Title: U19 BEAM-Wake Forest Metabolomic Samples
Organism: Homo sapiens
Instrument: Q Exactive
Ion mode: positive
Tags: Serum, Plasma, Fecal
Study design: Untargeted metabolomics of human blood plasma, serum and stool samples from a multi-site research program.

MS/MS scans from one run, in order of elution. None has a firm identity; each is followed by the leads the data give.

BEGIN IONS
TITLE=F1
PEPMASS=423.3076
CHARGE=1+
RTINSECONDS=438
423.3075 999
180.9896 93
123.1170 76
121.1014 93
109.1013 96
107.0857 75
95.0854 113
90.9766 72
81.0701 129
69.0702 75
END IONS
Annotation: Small ions: 123.1170 C9H15+, 121.1014 C9H13+, 109.1013 C8H13+, 107.0857 C8H11+, 95.0854 C7H11+, 81.0701 C6H9+, 69.0702 C5H9+.

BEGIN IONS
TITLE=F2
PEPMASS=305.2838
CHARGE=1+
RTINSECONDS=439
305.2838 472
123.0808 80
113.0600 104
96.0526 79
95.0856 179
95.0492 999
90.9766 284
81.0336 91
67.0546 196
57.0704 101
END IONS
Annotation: Ion formula probably C21H37O+. Confidence 0.80.
Assigned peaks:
  305.2838 = precursor
  123.0808 = C8H11O+ (C13H26 lost)
  95.0856 = C7H11+
  95.0492 = C6H7O+
  81.0336 = C5H5O+
  67.0546 = C5H7+
  57.0704 = C4H9+

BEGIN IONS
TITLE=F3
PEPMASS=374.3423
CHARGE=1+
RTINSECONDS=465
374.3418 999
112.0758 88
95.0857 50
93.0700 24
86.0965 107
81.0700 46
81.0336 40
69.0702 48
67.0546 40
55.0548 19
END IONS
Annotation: C25H44NO+; most likely C25H43NO as [M+H]+. No structure assigned. Class: Piperidines. Confidence 0.94.
Assigned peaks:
  374.3418 = precursor
  112.0758 = C6H10NO+
  95.0857 = C7H11+
  93.0700 = C7H9+
  86.0965 = C5H12N+
  81.0700 = C6H9+
  81.0336 = C5H5O+
  69.0702 = C5H9+
  67.0546 = C5H7+
  55.0548 = C4H7+

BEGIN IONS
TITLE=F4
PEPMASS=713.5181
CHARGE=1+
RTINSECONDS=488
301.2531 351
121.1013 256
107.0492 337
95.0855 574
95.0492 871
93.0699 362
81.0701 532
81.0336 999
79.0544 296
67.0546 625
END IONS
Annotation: Small ions: 121.1013 C9H13+, 107.0492 C7H7O+, 95.0855 C7H11+, 95.0492 C6H7O+, 93.0699 C7H9+, 81.0701 C6H9+, 81.0336 C5H5O+, 79.0544 C6H7+, 67.0546 C5H7+. Ranked ion formulas (unconfirmed): C40H73O10+ 0.31.
